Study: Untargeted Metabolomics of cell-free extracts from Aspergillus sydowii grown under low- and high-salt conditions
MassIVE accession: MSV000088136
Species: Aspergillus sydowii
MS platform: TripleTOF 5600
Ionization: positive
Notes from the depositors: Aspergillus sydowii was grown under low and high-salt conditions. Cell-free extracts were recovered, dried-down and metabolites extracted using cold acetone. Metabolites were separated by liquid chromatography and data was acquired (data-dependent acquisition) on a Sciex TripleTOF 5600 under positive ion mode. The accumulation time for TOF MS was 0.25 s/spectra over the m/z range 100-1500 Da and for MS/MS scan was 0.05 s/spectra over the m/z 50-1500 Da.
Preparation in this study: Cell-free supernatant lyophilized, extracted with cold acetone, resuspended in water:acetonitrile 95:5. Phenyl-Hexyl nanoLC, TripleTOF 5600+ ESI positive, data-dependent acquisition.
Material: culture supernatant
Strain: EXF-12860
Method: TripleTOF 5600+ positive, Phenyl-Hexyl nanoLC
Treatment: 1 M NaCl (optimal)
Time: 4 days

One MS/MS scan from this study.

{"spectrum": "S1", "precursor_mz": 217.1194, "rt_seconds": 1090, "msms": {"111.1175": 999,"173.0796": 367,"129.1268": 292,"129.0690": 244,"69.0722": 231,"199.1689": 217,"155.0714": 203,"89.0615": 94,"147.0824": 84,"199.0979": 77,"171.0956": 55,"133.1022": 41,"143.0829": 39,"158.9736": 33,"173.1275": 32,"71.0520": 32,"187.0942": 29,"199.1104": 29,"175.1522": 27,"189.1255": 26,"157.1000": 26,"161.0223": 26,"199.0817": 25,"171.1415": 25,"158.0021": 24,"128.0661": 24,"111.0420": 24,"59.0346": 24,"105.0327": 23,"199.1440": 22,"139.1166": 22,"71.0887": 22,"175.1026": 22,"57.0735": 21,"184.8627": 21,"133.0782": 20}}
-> Fragments with one fitting formula: 111.1175 C8H15+, 89.0615 C4H9O2+.
